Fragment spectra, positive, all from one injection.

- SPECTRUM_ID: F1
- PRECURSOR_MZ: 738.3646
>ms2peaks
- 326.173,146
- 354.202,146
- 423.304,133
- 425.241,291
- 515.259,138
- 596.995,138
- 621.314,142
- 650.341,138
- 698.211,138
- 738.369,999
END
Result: C31H53N7NaO12+; most likely C31H53N7O12 as [M+Na]+. No structure assigned. Another ion of the same compound would help confirm this. It comes off at 3.3 min.

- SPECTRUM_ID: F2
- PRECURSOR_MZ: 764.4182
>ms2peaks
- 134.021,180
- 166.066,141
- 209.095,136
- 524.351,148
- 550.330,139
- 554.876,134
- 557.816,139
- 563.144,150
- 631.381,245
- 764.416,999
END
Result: Best ion formula, uncertain: C34H59N7NaO11+. Another ion of the same compound would help confirm this. It comes off at 3.6 min.

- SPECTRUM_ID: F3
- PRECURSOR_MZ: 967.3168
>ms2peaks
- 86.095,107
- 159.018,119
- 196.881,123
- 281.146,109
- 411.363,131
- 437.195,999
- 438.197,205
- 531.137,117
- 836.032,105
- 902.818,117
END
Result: Fragments with one fitting formula: 86.095 C5H12N+. It comes off at 6.3 min.

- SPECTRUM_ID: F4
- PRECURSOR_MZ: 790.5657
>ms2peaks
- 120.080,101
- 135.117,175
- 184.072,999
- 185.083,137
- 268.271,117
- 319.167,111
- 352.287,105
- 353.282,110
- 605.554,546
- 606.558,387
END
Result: Best ion formula, uncertain: C44H82NNaO7P+. Another ion of the same compound would help confirm this. It comes off at 7.0 min.
Fragment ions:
  185.083: C12H11NO+•
  135.117: C10H15+
  120.080: C8H10N+

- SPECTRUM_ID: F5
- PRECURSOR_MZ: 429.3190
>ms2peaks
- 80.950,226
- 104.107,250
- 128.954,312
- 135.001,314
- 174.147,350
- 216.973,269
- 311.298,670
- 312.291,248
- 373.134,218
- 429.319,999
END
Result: Fragments with one fitting formula: 104.107 C5H14NO+. Often a marker: 104.107 (choline); isomers are possible. It comes off at 7.6 min.

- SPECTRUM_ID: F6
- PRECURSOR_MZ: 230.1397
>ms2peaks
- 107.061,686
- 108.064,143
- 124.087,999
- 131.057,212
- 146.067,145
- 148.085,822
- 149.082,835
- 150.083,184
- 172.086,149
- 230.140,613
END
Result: Best ion formula, uncertain: C12H16N5+. The call may need more than this one scan. It comes off at 13.2 min.
Fragment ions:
  172.086: C10H10N3+
  149.082: C7H9N4+
  124.087: C6H10N3+
  107.061: C6H7N2+

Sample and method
Sample origin: Homo sapiens
Instrument: maXis
Study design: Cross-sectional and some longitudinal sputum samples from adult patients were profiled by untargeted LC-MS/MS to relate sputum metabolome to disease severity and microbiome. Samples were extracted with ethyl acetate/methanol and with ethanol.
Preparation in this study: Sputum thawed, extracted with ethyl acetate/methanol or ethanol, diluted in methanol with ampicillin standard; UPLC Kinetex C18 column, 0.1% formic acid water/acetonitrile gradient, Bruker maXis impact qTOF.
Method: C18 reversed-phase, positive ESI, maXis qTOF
Material: mouth rinse
Project: Cross Sectional CF Sputum Samples
Keywords: cystic fibrosis, sputum
